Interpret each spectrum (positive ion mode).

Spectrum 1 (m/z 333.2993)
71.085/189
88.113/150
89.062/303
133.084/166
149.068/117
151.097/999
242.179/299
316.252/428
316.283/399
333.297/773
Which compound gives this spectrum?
Ion C19H41O4+, likely [M+H]+ of C19H40O4; structure open. RT 2.3 min.

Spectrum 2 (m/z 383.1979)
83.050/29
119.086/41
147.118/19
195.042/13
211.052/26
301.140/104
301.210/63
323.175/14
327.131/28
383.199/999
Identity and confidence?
By mass alone: 147.118 C11H15+, 119.086 C9H11+, 83.050 C5H7O+. RT 2.3 min.

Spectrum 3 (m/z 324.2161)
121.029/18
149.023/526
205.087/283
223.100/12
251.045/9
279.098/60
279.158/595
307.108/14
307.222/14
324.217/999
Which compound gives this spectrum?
The ion is C18H30NO4+. This scan alone may not settle the call. RT 2.4 min.
Assigned peaks: 324.217: precursor; 279.158: C16H23O4+ (loss of C2H7N); 149.023: C8H5O3+

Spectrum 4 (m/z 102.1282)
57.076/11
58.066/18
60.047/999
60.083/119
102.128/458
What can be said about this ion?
Best ion formula, uncertain: C6H16N+. RT 2.4 min.

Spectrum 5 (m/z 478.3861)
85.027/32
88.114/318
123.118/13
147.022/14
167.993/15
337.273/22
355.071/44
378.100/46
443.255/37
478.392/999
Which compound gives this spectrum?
The ion is C29H52NO4+. This scan alone may not settle the call. RT 2.4 min.

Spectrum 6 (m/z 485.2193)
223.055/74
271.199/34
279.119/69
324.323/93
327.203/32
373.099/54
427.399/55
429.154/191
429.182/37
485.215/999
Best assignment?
No confident match or formula. RT 2.4 min.

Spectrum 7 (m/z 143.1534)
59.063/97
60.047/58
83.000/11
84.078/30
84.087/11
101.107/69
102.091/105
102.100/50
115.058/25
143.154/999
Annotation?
Best ion formula, uncertain: C8H19N2+. This spectrum alone may not be enough to confirm it. RT 2.5 min.

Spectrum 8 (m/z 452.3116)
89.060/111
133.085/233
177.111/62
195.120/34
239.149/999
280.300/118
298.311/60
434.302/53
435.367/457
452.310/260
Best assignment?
Best ion formula, uncertain: C22H47NO6P+. This scan alone may not settle the call. RT 2.5 min.

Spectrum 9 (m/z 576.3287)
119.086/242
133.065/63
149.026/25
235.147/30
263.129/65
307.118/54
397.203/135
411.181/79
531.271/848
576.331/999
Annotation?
Precursor loses C2H7N to 531.271. By mass alone: 119.086 C9H11+. Ranked ion formulas (unconfirmed): C33H47NNaO6+ (94% of fragment height). RT 2.5 min.

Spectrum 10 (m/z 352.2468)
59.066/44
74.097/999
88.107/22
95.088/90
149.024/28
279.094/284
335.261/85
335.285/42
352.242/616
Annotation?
By mass alone: 74.097 C4H12N+. Ranked ion formulas (unconfirmed): C20H34NO4+ (41% of fragment height). RT 2.5 min.

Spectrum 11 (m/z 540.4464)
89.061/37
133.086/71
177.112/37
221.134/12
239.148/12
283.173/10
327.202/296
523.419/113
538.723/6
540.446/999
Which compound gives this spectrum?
Ion C28H62NO8+, likely [M+NH4]+ of C28H58O8; structure open. RT 2.5 min.
Assigned peaks: 540.446: precursor; 523.419: C28H59O8+ (loss of NH3); 327.202: C14H31O8+; 239.148: C10H23O6+
Ranked candidates for C28H58O8 [M+NH4]+: CCCCCCCCCCCCCCOCCOCCOCCOCCOCCOCCOCCO 26%; CCCCCCCCCCCCC(C)OCCOCCOCCOCCOCCOCCOCCO (in silico) 6%; other 68%

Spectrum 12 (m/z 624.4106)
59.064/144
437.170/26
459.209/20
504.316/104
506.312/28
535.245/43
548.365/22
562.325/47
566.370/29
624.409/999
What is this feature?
Best ion formula, uncertain: C31H61NO9P+. The selected precursor is its M+2 isotope peak. RT 2.5 min.

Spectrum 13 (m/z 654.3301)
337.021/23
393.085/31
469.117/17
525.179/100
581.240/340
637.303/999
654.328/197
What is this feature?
Tentatively CC(C)(C)c1ccc(OP2(=O)OCC3(CO2)COP(=O)(Oc2ccc(C(C)(C)C)cc2C(C)(C)C)OC3)c(C(C)(C)C)c1 (C33H50O8P2, [M+NH4]+). RT 2.5 min.
Assigned peaks: 654.328: precursor; 637.303: C33H51O8P2+ (loss of NH3); 581.240: C29H43O8P2+ (loss of C4H11N); 525.179: C25H35O8P2+
Ranked candidates for C33H50O8P2 [M+NH4]+: CC(C)(C)c1ccc(OP2(=O)OCC3(CO2)COP(=O)(Oc2ccc(C(C)(C)C)cc2C(C)(C)C)OC3)c(C(C)(C)C)c1 63%; other 37%

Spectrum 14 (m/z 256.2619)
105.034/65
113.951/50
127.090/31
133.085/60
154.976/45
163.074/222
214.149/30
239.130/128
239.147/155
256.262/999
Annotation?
Unknown. RT 2.6 min.

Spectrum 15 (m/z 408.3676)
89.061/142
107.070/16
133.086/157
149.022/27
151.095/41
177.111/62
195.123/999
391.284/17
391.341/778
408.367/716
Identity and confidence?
Tentatively 2-[2-[2-(2-tetradecoxyethoxy)ethoxy]ethoxy]ethanol, CCCCCCCCCCCCCCOCCOCCOCCOCCO or a related isomer (C22H46O5, [M+NH4]+). RT 2.6 min.
Assigned peaks: 408.367: precursor; 391.341: C22H47O5+ (loss of NH3); 195.123: C8H19O5+
Ranked candidates for C22H46O5 [M+NH4]+: 2-[2-[2-(2-tetradecoxyethoxy)ethoxy]ethoxy]ethanol, CCCCCCCCCCCCCCOCCOCCOCCOCCO 51%; other 49%

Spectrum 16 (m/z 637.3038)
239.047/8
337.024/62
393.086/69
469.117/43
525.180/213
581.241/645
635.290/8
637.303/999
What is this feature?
Best ion formula, uncertain: C33H51O8P2+. This ion alone may not settle the call. RT 2.6 min.
Assigned peaks: 637.303: precursor; 581.241: C29H43O8P2+ (loss of C4H8); 525.180: C25H35O8P2+; 469.117: C21H27O8P2+; 393.086: C15H23O8P2+; 337.024: C11H15O8P2+

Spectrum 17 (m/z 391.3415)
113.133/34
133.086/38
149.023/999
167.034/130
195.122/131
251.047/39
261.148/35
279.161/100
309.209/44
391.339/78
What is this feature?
Best ion formula, uncertain: C22H47O5+. This ion alone may not settle the call. RT 2.6 min.

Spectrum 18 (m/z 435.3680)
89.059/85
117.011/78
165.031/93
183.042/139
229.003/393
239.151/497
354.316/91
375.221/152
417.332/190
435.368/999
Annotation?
Best ion formula, uncertain: C24H51O6+. This scan alone may not settle the call. RT 2.6 min.

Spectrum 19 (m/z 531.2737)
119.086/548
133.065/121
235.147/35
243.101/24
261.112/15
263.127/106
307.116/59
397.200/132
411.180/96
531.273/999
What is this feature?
Best ion formula, uncertain: C33H39O6+. This ion alone may not settle the call. RT 2.6 min.
Assigned peaks: 531.273: precursor; 411.180: C24H27O6+; 397.200: C24H29O5+; 307.116: C16H19O6+; 263.127: C15H19O4+; 243.101: C15H15O3+; 235.147: C18H19+; 133.065: C9H9O+; 119.086: C9H11+

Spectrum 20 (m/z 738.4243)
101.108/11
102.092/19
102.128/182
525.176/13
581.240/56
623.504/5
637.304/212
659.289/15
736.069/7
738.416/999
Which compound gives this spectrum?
By mass alone: 102.128 C6H16N+, 102.092 C5H12NO+. RT 2.7 min.

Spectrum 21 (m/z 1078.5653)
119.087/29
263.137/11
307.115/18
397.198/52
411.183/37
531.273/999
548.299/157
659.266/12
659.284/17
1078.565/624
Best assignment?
Best ion formula, uncertain: C66H80NO12+. This ion alone may not settle the call. Much of the strong signal is not assigned to this ion. RT 2.7 min.

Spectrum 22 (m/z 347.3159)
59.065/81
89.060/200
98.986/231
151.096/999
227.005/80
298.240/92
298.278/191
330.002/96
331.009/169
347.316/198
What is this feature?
Tentatively 2-[2-(2-tetradecoxyethoxy)ethoxy]ethanol, CCCCCCCCCCCCCCOCCOCCOCCO or a related isomer (C20H42O4, [M+H]+). RT 2.7 min.
Assigned peaks: 347.316: precursor; 151.096: C6H15O4+
Ranked candidates for C20H42O4 [M+H]+: 2-[2-(2-tetradecoxyethoxy)ethoxy]ethanol, CCCCCCCCCCCCCCOCCOCCOCCO 61%; 2-[2-(2-tetradecan-2-yloxyethoxy)ethoxy]ethanol, CCCCCCCCCCCCC(C)OCCOCCOCCO 3%; other 36%

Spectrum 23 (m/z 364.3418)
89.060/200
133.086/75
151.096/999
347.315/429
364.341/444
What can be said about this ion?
Likely 2-[2-(2-tetradecoxyethoxy)ethoxy]ethanol, CCCCCCCCCCCCCCOCCOCCOCCO or a close isomer (C20H42O4, [M+NH4]+). RT 2.7 min.
Assigned peaks: 364.341: precursor; 347.315: C20H43O4+ (loss of NH3); 151.096: C6H15O4+
Ranked candidates for C20H42O4 [M+NH4]+: 2-[2-(2-tetradecoxyethoxy)ethoxy]ethanol, CCCCCCCCCCCCCCOCCOCCOCCO 72%; other 28%

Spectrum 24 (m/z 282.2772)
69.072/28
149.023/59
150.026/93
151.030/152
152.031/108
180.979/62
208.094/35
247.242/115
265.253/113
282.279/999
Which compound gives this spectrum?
Best ion formula, uncertain: C18H36NO+. RT 2.8 min.

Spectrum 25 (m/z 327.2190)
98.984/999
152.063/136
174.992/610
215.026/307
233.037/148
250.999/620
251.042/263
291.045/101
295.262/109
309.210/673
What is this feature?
Precursor loses H2O to 309.210. RT 2.8 min.

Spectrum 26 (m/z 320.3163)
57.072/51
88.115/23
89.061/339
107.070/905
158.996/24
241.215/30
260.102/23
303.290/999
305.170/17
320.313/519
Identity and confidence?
Precursor loses NH3 to 303.290. By mass alone: 107.070 C4H11O3+. RT 2.9 min.

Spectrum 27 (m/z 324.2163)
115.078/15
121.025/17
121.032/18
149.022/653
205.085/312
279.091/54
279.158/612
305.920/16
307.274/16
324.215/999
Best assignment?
Ranked ion formulas (unconfirmed): C18H30NO4+ (52% of fragment height). Top candidate: [M+H]+ of C18H29NO4. Under C18H30NO4+: assigned ions: 279.158 C16H23O4+, 149.022 C8H5O3+. RT 2.9 min.

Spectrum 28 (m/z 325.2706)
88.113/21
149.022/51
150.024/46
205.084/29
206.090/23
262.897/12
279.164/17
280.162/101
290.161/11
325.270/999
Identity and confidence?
By mass alone: 88.113 C5H14N+. RT 2.9 min.

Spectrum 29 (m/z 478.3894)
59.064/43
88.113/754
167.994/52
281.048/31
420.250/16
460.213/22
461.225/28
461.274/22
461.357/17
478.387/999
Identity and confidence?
The ion is C29H52NO4+. This scan alone may not settle the call. RT 2.9 min.
Assigned peaks: 478.387: precursor; 88.113: C5H14N+

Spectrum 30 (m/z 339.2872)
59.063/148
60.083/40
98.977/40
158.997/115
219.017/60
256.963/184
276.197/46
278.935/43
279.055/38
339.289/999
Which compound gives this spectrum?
Best ion formula, uncertain: C21H39O3+. This scan alone may not settle the call. RT 2.9 min.

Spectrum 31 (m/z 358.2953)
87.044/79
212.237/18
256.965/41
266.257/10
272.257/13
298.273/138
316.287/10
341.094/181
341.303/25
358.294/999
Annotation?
Best ion formula, uncertain: C20H40NO4+. RT 2.9 min.

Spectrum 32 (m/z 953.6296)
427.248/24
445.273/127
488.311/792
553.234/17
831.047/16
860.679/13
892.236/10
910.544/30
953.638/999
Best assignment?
Tentatively the lipid LPE O-18:1 (C23H48NO6P, [2M+Na]+). This ion alone may not settle the call. RT 3.0 min.

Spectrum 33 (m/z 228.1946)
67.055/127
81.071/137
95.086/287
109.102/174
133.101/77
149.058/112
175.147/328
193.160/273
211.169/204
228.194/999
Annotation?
Precursor loses NH3 to 211.169. By mass alone: 109.102 C8H13+, 95.086 C7H11+, 67.055 C5H7+. RT 3.1 min.

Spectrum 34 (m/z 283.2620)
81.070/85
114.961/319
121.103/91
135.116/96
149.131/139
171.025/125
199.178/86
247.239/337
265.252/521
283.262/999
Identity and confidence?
Tentatively the lipid FA 18:1 (C18H34O2, [M+H]+). RT 3.1 min.

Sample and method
Organism: Mus musculus
Run details: time: 16 weeks of age; treatment: control diet; strain: C57BL/6; material: sciatic nerve
Study: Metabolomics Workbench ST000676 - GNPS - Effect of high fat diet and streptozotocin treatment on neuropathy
